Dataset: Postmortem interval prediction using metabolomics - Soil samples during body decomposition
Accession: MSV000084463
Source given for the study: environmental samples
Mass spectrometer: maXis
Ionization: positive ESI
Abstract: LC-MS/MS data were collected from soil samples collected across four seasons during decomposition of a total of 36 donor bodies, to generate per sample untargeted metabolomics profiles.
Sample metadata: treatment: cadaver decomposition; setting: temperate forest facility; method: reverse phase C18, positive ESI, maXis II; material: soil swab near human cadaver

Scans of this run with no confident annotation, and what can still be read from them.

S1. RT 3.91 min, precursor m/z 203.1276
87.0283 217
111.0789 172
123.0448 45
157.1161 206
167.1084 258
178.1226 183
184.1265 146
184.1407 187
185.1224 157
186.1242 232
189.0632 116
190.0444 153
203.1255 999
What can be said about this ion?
Composition C10H19O4+; not identified further. A better scan would help confirm this.

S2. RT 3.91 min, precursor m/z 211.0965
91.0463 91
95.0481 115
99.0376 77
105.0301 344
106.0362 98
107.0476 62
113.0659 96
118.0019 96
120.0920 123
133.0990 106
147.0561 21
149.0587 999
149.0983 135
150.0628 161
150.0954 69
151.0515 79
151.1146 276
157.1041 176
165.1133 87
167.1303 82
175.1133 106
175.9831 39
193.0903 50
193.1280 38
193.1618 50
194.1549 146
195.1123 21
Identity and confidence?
Composition C11H15O4+; not identified further. A better scan would help confirm this.

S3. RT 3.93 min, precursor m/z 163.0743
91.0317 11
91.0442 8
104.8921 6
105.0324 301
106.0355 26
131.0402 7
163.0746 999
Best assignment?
Composition C10H11O2+; not identified further. A better scan would help confirm this.
Chance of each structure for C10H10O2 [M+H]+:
- Benzoylacetone, CC(=O)CC(=O)c1ccccc1, p=26%
- Allyl benzoate, C=CCOC(=O)c1ccccc1, p=18%
- not listed, p=56%
Fragment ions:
- m/z 163.0746 C10H11O2+ precursor
- m/z 105.0324 C7H5O+ (C3H6O lost)

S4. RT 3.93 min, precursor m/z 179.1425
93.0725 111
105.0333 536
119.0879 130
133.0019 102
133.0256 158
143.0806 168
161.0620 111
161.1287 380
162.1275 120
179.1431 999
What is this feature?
Tentative composition C12H19O+. A better scan would help confirm this.

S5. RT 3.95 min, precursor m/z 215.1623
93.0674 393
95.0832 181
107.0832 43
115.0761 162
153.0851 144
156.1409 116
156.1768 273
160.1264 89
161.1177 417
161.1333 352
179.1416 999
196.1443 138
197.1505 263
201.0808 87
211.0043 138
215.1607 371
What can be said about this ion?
Ion C12H23O3+, likely [M+H]+ of C12H22O3; structure open. A better scan would help confirm this.
Fragment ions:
- m/z 179.1416 C12H19O+ (2 H2O lost)
- m/z 161.1333 C12H17+ (3 H2O lost)
- m/z 161.1177 C8H17O3+ (C4H6 lost)
- m/z 115.0761 C6H11O2+

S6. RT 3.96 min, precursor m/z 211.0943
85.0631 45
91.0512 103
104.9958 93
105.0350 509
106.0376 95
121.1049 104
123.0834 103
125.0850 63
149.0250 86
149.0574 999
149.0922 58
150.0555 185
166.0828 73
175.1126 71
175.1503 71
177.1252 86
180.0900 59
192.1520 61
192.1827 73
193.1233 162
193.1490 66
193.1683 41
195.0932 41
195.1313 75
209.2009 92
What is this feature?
Composition C11H15O4+; not identified further. A better scan would help confirm this. Some main peaks are unassigned, so the spectrum may be mixed.

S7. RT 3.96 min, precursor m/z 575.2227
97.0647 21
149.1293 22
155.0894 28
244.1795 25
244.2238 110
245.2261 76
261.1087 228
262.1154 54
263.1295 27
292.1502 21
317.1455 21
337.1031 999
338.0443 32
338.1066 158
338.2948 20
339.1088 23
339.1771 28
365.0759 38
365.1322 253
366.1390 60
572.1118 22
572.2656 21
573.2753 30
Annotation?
Tentative composition C31H36NaO9+.
Fragment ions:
- m/z 365.1322 C20H22NaO5+
- m/z 261.1087 C13H18NaO4+

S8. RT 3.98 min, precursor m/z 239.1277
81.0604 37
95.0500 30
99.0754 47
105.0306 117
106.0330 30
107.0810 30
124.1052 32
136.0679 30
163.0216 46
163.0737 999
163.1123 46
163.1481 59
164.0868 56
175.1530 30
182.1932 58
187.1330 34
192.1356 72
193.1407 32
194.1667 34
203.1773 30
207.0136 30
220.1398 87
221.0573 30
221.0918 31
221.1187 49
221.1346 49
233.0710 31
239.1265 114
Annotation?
Tentative composition C13H19O4+.
Fragment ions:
- m/z 239.1265 C13H19O4+ precursor
- m/z 221.1187 C13H17O3+ (H2O lost)
- m/z 163.1123 C11H15O+ (C2H4O3 lost)
- m/z 163.0737 C10H11O2+ (C3H8O2 lost)

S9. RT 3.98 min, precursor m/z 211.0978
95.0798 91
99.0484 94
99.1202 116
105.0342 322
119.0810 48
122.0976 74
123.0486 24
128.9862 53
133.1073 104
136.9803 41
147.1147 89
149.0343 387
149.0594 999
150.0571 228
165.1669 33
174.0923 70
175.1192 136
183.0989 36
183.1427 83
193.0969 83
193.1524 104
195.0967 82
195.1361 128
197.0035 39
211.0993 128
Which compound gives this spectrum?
Ion C11H15O4+, likely [M+H]+ of C11H14O4; structure open. A better scan would help confirm this.
Chance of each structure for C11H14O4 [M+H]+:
- 2-(2-Hydroxyethoxy)ethyl benzoate, O=C(OCCOCCO)c1ccccc1, p=40%
- 2-(1-hydroxyethoxy)ethyl benzoate, CC(O)OCCOC(=O)c1ccccc1, p=3%
- not listed, p=57%
Fragment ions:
- m/z 149.0594 C9H9O2+ (C2H6O2 lost)
- m/z 105.0342 C7H5O+

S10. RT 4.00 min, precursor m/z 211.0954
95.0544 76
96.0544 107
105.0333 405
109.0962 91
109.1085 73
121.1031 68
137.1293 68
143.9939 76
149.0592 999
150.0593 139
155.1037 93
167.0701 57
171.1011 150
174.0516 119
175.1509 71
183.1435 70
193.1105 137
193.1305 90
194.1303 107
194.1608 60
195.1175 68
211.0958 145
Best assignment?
Tentative composition C11H15O4+.
Chance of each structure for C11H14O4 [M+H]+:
- 2-(2-Hydroxyethoxy)ethyl benzoate, O=C(OCCOCCO)c1ccccc1, p=46%
- not listed, p=54%
Fragment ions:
- m/z 211.0958 C11H15O4+ precursor
- m/z 167.0701 C9H11O3+ (C2H4O lost)
- m/z 149.0592 C9H9O2+ (C2H6O2 lost)
- m/z 105.0333 C7H5O+

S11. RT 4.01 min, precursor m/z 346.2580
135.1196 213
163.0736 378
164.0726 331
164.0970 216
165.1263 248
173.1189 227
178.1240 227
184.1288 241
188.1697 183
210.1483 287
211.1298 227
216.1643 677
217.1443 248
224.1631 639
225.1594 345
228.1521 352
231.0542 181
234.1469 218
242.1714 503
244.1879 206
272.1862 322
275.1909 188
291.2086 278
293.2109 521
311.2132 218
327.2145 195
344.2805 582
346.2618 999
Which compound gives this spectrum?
Tentative composition C18H36NO5+. A better scan would help confirm this. Some main peaks are unassigned, so the spectrum may be mixed.

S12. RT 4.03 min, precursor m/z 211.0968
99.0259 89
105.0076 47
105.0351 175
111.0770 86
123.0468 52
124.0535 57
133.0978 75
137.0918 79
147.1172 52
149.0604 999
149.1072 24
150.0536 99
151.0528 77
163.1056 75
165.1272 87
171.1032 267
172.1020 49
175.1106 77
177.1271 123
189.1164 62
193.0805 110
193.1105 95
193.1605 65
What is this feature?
[M+H]+ of C11H14O4; best candidate, uncertain: 2-(2-Hydroxyethoxy)ethyl benzoate, O=C(OCCOCCO)c1ccccc1. A better scan would help confirm this.
Chance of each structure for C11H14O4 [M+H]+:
- 2-(2-Hydroxyethoxy)ethyl benzoate, O=C(OCCOCCO)c1ccccc1, p=54%
- 2-(methoxymethoxy)ethyl benzoate, COCOCCOC(=O)c1ccccc1, p=4%
- not listed, p=42%
Fragment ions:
- m/z 149.0604 C9H9O2+ (C2H6O2 lost)
- m/z 105.0351 C7H5O+

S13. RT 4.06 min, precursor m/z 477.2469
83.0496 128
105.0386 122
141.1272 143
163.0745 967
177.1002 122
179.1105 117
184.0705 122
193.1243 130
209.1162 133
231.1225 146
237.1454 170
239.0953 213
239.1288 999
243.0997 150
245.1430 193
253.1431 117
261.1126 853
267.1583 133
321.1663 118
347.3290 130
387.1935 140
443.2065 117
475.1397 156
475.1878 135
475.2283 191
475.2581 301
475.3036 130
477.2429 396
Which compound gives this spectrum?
Composition C26H37O8+; not identified further. A better scan would help confirm this.
Fragment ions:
- m/z 477.2429 C26H37O8+ precursor
- m/z 443.2065 C25H31O7+ (CH6O lost)
- m/z 387.1935 C26H27O3+ (H10O5 lost)
- m/z 321.1663 C18H25O5+
- m/z 267.1583 C15H23O4+
- m/z 261.1126 C15H17O4+
- m/z 253.1431 C14H21O4+
- m/z 243.0997 C15H15O3+
- m/z 239.1288 C13H19O4+
- m/z 231.1225 C11H19O5+
- m/z 209.1162 C12H17O3+
- m/z 193.1243 C12H17O2+
- m/z 163.0745 C10H11O2+
- m/z 141.1272 C9H17O+
- m/z 83.0496 C5H7O+

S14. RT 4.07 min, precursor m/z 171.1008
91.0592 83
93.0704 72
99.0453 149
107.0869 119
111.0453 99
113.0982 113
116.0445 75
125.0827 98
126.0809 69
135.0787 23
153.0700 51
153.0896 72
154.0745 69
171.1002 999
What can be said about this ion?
Tentative composition C9H15O3+.

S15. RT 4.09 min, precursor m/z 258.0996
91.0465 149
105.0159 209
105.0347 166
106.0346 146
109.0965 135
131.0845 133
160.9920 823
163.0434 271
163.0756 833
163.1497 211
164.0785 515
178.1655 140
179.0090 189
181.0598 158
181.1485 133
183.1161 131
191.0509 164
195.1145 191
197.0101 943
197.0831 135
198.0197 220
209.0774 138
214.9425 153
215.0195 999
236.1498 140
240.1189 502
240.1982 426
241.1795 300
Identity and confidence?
Unassigned.

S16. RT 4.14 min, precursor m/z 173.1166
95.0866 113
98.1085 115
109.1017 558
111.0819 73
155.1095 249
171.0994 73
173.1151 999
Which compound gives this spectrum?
Ion C9H17O3+, likely [M+H]+ of C9H16O3; structure open.
Chance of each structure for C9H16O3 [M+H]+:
- 3-hydroxy-2,2,3-trimethylcyclopentane-1-carboxylic acid, CC1(O)CCC(C(=O)O)C1(C)C, p=11%
- FA 9:1+1O, O=CCCCCCCCC(=O)O, p=10%
- Hexacyclonate, O=C(O)CC1(CO)CCCCC1, p=8%
- 5-(hydroxymethyl)-3-methyl-3-propyloxolan-2-one, CCCC1(C)CC(CO)OC1=O, p=6%
- CC(O)C1OC2(C)CCCC1O2, p=3%
- not listed, p=62%
Fragment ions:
- m/z 173.1151 C9H17O3+ precursor
- m/z 111.0819 C7H11O+ (C2H6O2 lost)
- m/z 109.1017 C8H13+ (CH2O2 + H2O lost)
- m/z 95.0866 C7H11+ (C2H6O3 lost)

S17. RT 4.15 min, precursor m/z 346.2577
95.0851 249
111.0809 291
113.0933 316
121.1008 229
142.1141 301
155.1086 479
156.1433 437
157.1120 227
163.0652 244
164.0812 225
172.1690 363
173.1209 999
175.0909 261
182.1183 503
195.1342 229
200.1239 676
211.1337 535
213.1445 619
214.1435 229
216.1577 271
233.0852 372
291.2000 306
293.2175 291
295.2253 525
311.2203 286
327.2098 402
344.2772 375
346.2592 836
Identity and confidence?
Composition C18H36NO5+; not identified further. A better scan would help confirm this. Some main peaks are unassigned, so the spectrum may be mixed.

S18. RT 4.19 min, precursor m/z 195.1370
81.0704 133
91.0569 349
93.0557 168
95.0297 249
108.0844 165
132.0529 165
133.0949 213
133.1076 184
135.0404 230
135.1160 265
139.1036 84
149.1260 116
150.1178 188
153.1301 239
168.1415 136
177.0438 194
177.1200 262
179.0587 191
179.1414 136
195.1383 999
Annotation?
Composition C12H19O2+; not identified further. A better scan would help confirm this. Some main peaks are unassigned, so the spectrum may be mixed.

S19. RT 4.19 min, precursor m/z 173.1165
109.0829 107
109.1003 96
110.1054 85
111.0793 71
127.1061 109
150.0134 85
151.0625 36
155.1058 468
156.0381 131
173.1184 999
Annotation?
Tentative composition C9H17O3+.
Chance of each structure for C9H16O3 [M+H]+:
- 2-methyl-3,4,4a,6,7,8-hexahydro-2H-pyrano[3,2-b]pyran-8a-ol, CC1CCC2OCCCC2(O)O1, p=22%
- FA 9:1+1O, O=CCCCCCCCC(=O)O, p=11%
- not listed, p=67%
Fragment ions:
- m/z 173.1184 C9H17O3+ precursor
- m/z 155.1058 C9H15O2+ (H2O lost)
- m/z 111.0793 C7H11O+ (C2H6O2 lost)
- m/z 109.1003 C8H13+ (CH2O2 + H2O lost)
